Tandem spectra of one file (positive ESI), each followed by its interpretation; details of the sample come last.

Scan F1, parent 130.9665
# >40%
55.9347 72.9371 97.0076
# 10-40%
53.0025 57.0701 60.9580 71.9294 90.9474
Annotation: Likely inorganic or metal-containing ion. Elutes at 6.7 min.

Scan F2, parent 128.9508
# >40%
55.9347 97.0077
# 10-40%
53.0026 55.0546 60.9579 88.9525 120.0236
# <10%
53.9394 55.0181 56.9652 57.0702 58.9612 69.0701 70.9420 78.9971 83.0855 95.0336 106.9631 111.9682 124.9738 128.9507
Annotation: Probably not a sample metabolite as such: iron adduct ion, FeC2H3NO2+. Elutes at 6.7 min.

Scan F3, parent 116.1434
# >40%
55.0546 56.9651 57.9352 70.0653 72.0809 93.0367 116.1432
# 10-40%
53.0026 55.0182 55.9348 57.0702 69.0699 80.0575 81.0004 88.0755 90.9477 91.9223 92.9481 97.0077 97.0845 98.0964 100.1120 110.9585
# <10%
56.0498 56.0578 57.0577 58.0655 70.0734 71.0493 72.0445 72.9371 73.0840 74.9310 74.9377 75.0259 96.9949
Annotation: Ion formula probably C7H18N+. The call may need more than this one scan. Some main peaks are unassigned, so the spectrum may be mixed. Elutes at 6.7 min.

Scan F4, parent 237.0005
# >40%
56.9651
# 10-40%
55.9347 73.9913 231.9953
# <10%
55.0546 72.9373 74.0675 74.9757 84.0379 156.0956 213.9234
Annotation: Likely inorganic or metal-containing ion. Elutes at 6.7 min.

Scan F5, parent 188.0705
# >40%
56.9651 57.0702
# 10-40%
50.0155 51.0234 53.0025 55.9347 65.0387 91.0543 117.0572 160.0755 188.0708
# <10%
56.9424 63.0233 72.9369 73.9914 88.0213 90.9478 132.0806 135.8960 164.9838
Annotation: Ion formula probably C11H10NO2+. The call may need more than this one scan. Elutes at 6.7 min.

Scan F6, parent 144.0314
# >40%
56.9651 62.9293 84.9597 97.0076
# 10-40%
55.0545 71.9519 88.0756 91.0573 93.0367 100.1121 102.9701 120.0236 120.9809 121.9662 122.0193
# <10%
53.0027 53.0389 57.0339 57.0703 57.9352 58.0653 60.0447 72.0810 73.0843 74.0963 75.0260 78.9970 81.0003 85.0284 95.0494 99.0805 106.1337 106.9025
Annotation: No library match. No confident formula. By mass alone: 55.0545 C4H7+. Elutes at 6.6 min.

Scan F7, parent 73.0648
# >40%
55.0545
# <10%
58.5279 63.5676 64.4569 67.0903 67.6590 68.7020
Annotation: Composition C4H9O+; not identified further. Elutes at 6.7 min.
Structure candidates for C4H8O [M+H]+, most likely first: 2-methylpropanal, CC(C)C=O 14% | Butanone, CCC(C)=O 7% | Butanal, CCCC=O 4% | something else 75%
Assigned peaks: 55.0545 = C4H7+ (loss of H2O)

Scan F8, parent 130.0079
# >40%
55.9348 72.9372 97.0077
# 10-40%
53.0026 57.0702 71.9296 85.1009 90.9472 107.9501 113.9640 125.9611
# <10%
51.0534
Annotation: Likely inorganic or metal-containing ion. Elutes at 6.6 min.

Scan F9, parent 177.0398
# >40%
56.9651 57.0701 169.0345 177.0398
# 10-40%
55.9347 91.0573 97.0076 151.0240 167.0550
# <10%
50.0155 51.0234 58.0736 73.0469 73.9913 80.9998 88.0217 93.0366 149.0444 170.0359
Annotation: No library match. No confident formula. Elutes at 6.6 min.

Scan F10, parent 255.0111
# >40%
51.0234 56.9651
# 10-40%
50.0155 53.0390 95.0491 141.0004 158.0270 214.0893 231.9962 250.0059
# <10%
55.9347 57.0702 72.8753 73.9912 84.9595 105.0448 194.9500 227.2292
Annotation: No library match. No confident formula. By mass alone: 53.0390 C4H5+, 51.0234 C4H3+. Elutes at 6.7 min.

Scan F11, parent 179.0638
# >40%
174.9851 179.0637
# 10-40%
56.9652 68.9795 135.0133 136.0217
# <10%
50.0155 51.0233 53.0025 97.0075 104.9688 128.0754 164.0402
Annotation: Ion formula probably C9H11N2S+. Elutes at 6.7 min.
Structure candidates for C9H10N2S [M+H]+, most likely first: N,N-dimethyl-1,3-benzothiazol-2-amine, CN(C)c1nc2ccccc2s1 48% | something else 52%
Assigned peaks: 179.0637 = C9H11N2S+ precursor | 164.0402 = C8H8N2S+• | 136.0217 = C7H6NS+ (loss of C2H5N) | 135.0133 = C7H5NS+• | 68.9795 = C3HS+ (loss of C6H10N2) | 51.0233 = C4H3+ (loss of C5H8N2S) | 50.0155 = C4H2+•

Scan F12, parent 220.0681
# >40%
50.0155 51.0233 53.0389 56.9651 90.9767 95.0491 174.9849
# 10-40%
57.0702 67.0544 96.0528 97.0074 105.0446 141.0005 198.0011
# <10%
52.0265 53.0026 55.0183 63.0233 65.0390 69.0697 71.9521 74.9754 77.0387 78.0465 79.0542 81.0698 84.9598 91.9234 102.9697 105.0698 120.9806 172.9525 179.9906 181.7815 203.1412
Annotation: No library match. No confident formula. By mass alone: 105.0446 C6H5N2+, 95.0491 C6H7O+, 67.0544 C5H7+, 57.0702 C4H9+, 55.0183 C3H3O+, 53.0389 C4H5+, 51.0233 C4H3+. Elutes at 6.7 min.

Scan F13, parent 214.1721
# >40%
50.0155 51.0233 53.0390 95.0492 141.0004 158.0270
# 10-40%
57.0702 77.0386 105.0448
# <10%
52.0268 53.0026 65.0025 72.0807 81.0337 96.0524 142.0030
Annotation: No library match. No confident formula. Elutes at 6.7 min.

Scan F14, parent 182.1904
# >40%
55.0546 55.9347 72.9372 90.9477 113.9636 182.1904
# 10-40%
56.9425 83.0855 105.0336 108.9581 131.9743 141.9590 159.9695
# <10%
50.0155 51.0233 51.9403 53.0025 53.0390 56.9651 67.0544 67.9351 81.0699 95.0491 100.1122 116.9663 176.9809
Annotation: Composition C12H24N+; not identified further. Some main peaks are unassigned, so the spectrum may be mixed. Elutes at 6.7 min.

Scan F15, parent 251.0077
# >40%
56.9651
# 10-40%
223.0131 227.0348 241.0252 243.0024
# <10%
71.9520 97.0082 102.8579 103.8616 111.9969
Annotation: Probably not a sample metabolite as such: calcium adduct ion, CaC7H10NO5Na+. Elutes at 6.6 min.

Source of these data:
Organism: Homo sapiens
Acquired on: Q Exactive
Sample: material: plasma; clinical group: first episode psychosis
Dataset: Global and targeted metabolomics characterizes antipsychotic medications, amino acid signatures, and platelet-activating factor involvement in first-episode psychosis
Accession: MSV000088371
